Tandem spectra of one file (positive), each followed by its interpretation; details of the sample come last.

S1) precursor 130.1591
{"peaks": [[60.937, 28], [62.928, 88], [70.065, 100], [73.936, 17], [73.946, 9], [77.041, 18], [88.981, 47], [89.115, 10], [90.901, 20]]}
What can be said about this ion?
Tentative composition C8H20N+. This scan alone may not settle the call. Some main peaks are unassigned, so the spectrum may be mixed. It comes off at 10.2 min.

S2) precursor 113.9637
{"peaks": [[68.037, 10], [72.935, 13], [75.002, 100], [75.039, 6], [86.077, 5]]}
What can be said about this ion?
Reads as inorganic or metal-containing ion. This scan alone may not settle the call. (p = 0.78). It comes off at 10.2 min.

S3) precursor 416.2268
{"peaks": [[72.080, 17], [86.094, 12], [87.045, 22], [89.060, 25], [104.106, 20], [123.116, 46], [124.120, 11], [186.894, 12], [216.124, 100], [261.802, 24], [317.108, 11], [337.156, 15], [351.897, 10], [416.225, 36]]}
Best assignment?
C20H34NO8+; most likely C20H33NO8 as [M+H]+. No structure assigned. This scan alone may not settle the call. (p = 0.88). It comes off at 10.3 min.
Peak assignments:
  416.225 = precursor
  216.124 = C10H18NO4+
  123.116 = C9H15+
  104.106 = C5H14NO+
  89.060 = C4H9O2+
  72.080 = C4H10N+

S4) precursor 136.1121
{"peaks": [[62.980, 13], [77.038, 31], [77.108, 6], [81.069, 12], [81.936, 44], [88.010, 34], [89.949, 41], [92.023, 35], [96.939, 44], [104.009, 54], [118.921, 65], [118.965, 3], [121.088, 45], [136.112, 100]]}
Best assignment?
Tentative composition C9H14N+. Some main peaks are unassigned, so the spectrum may be mixed. It comes off at 10.3 min.

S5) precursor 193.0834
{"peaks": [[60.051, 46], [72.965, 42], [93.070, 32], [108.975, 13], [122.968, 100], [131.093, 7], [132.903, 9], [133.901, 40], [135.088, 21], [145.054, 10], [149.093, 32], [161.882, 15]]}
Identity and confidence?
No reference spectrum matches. No confident formula. Losses from the precursor: CO2 to 149.093. By mass alone: 93.070 C7H9+. It comes off at 10.3 min.

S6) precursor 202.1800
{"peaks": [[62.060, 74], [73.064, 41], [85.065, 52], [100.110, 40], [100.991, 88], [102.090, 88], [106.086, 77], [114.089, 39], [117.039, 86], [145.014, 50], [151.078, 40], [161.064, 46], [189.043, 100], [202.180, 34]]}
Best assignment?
C11H24NO2+; most likely C11H23NO2 as [M+H]+. No structure assigned. Some main peaks are unassigned, so the spectrum may be mixed. It comes off at 10.3 min.

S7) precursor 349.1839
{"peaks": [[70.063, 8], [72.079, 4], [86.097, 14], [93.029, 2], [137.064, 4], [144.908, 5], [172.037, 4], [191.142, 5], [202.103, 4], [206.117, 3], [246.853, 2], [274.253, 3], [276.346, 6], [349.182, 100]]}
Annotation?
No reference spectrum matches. No confident formula. By mass alone: 86.097 C5H12N+. It comes off at 10.3 min.

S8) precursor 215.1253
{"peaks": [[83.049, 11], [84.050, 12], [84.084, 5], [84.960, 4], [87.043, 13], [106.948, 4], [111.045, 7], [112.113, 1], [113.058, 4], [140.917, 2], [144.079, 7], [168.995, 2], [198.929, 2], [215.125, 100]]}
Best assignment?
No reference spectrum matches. No confident formula. By mass alone: 87.043 C4H7O2+. It comes off at 10.4 min.

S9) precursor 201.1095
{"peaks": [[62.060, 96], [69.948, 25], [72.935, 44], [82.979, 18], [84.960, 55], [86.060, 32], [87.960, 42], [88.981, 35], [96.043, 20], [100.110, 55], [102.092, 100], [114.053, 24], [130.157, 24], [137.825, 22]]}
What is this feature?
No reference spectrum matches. No confident formula. By mass alone: 62.060 C2H8NO+. It comes off at 10.4 min.

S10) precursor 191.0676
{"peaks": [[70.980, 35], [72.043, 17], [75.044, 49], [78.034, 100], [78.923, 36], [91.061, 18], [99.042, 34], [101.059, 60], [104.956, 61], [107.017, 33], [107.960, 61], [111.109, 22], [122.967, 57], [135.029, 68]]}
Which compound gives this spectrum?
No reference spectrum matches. No confident formula. By mass alone: 75.044 C3H7O2+. It comes off at 10.4 min.

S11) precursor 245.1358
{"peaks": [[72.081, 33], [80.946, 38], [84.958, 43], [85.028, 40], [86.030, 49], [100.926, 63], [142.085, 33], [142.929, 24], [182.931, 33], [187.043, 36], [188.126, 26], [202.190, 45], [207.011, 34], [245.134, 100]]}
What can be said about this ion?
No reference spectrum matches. No confident formula. By mass alone: 85.028 C4H5O2+, 72.081 C4H10N+. It comes off at 10.5 min.

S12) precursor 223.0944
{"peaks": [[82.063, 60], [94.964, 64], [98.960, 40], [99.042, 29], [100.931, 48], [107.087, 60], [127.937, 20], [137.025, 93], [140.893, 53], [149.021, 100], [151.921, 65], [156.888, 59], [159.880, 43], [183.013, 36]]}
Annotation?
Tentative composition C10H16NaO4+. Some main peaks are unassigned, so the spectrum may be mixed. It comes off at 10.5 min.

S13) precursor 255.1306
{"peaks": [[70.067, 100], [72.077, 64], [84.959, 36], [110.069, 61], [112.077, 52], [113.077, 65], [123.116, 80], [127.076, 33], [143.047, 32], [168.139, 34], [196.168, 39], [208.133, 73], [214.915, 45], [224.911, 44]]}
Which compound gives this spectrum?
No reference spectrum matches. No confident formula. By mass alone: 127.076 C7H11O2+. It comes off at 10.5 min.

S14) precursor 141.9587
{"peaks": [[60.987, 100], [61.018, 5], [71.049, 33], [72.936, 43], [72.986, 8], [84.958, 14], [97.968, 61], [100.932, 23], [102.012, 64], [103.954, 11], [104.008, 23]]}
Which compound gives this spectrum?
Reads as inorganic or metal-containing ion. (p = 0.80). It comes off at 10.5 min.

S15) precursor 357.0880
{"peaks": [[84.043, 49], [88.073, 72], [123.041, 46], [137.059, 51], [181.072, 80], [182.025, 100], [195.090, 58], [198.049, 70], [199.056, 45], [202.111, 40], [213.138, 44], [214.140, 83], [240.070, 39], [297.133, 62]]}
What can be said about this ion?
Tentatively Penicillin G, CC1(C)SC2C(NC(=O)Cc3ccccc3)C(=O)N2C1C(=O)O or a related isomer (C16H18N2O4S, [M+Na]+). (p = 0.61). It comes off at 10.6 min.
Peak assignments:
  240.070 = C11H14NO3S+
  213.138 = C14H17N2+
  202.111 = C12H14N2O+•
  199.056 = C11H12NaS+
  198.049 = C13H10S+•
  195.090 = C11H12N2Na+
  182.025 = C6H9NNaO2S+
  181.072 = C9H11NO3+•
  137.059 = C8H9O2+
  123.041 = C5H8NaO2+
  84.043 = C4H6NO+
Ranked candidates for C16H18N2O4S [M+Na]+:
  Penicillin G, CC1(C)SC2C(NC(=O)Cc3ccccc3)C(=O)N2C1C(=O)O (0.61)
  Cc1ccc(C(=O)NC2C(=O)N3C2SC(C)(C)C3C(=O)O)cc1 (0.08)
  N-[4-[(4-ethoxyphenyl)sulfamoyl]phenyl]acetamide, CCOc1ccc(NS(=O)(=O)c2ccc(NC(C)=O)cc2)cc1 (0.04)
  something else (0.27)

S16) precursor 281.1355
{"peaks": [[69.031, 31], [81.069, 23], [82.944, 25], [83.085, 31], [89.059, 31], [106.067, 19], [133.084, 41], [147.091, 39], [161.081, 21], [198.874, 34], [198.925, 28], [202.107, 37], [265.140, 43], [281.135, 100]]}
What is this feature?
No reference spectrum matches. No confident formula. By mass alone: 89.059 C4H9O2+, 83.085 C6H11+. It comes off at 10.6 min.

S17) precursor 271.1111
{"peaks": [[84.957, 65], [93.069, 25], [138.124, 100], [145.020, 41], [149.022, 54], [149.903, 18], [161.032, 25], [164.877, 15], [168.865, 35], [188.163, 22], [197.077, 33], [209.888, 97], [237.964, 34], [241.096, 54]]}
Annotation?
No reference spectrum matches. No confident formula. By mass alone: 93.069 C7H9+. It comes off at 10.6 min.

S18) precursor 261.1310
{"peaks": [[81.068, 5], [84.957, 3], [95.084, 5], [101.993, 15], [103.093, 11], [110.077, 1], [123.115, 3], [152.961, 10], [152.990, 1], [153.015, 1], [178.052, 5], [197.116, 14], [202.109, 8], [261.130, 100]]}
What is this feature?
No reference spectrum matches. No confident formula. Losses from the precursor: CH2O2 + H2O to 197.116, C6H12O6 to 81.068. It comes off at 10.6 min.

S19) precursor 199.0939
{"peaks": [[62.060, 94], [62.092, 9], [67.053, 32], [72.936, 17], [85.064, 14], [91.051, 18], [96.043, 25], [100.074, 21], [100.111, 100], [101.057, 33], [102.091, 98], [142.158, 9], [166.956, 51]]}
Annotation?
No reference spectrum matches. No confident formula. By mass alone: 62.060 C2H8NO+. It comes off at 10.6 min.

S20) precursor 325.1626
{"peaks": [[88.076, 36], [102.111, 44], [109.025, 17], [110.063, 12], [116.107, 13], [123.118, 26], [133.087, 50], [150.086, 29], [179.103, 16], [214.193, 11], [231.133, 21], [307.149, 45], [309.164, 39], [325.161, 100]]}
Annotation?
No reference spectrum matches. No confident formula. By mass alone: 116.107 C6H14NO+, 88.076 C4H10NO+. It comes off at 10.7 min.

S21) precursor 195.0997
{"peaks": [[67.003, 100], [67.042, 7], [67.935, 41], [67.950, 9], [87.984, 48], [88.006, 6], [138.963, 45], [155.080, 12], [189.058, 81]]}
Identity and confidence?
Tentative composition C9H16NaO3+. This scan alone may not settle the call. Some main peaks are unassigned, so the spectrum may be mixed. It comes off at 10.7 min.

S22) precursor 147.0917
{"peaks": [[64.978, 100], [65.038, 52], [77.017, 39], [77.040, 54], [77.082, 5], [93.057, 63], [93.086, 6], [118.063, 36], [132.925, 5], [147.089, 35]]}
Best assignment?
C9H11N2+; most likely C9H10N2 as [M+H]+. No structure assigned. Some main peaks are unassigned, so the spectrum may be mixed. It comes off at 10.7 min.

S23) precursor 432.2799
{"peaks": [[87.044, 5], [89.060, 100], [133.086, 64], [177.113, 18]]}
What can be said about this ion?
Likely Nonaethylene glycol, OCCOCCOCCOCCOCCOCCOCCOCCOCCO (C18H38O10, [M+NH4]+). (p = 0.87). It comes off at 10.7 min.
Peak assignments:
  177.113 = C8H17O4+ (*CCOCCOCCOCCO)
  133.086 = C6H13O3+ (*CCOCCOCCO)
  89.060 = C4H9O2+ (*CCOCCO)
  87.044 = C4H7O2+
Ranked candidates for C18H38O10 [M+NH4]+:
  Nonaethylene glycol, OCCOCCOCCOCCOCCOCCOCCOCCOCCO (0.87)
  something else (0.13)

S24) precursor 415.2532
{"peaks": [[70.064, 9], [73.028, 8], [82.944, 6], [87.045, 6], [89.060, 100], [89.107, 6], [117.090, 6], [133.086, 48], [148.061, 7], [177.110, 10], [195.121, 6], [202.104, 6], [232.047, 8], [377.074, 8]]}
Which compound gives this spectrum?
Likely Nonaethylene glycol, OCCOCCOCCOCCOCCOCCOCCOCCOCCO (C18H38O10, [M+H]+). This scan alone may not settle the call. (p = 0.76). It comes off at 10.7 min.
Peak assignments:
  133.086 = C6H13O3+ (*CCOCCOCCO)
  89.060 = C4H9O2+ (*CCOCCO)
  87.045 = C4H7O2+
  73.028 = C3H5O2+
Ranked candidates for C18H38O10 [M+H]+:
  Nonaethylene glycol, OCCOCCOCCOCCOCCOCCOCCOCCOCCO (0.76)
  OCCOCCOCCOCCOCCOCC(O)CCC(CO)(CO)CO (0.03)
  something else (0.21)

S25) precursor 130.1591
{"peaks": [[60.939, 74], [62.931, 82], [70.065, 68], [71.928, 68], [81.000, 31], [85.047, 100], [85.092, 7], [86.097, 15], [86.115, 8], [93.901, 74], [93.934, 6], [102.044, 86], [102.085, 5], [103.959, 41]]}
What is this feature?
The ion is C8H20N+. Some main peaks are unassigned, so the spectrum may be mixed. It comes off at 10.7 min.

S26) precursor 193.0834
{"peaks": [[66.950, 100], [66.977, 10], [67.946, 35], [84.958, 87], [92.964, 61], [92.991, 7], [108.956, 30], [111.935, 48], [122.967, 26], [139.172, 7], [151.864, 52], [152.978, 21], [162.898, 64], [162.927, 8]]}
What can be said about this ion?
The ion is C9H14NaO3+. This ion alone may not settle the call. Some main peaks are unassigned, so the spectrum may be mixed. It comes off at 10.8 min.

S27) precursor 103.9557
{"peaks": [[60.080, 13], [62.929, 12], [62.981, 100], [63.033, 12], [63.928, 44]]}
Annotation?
Reads as inorganic or metal-containing ion. This scan alone may not settle the call. (p = 0.78). It comes off at 10.8 min.

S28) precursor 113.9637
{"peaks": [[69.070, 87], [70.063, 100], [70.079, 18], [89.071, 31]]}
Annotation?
Reads as inorganic or metal-containing ion. This scan alone may not settle the call. (p = 0.78). It comes off at 10.8 min.

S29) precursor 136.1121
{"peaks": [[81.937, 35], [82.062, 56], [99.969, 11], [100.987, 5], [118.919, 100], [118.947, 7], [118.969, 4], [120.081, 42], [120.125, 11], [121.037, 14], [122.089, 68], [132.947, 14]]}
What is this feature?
The ion is C9H14N+. Some main peaks are unassigned, so the spectrum may be mixed. It comes off at 10.8 min.

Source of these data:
Sample origin: Homo sapiens
Acquired on: 6540 Q-TOF LC/MS
Run details: material: MAIT cells (CD161+ TCR Va7.2+), intracellular extract; time: 16 h; treatment: IL-12/IL-18 plus anti-CD3/CD28
Title: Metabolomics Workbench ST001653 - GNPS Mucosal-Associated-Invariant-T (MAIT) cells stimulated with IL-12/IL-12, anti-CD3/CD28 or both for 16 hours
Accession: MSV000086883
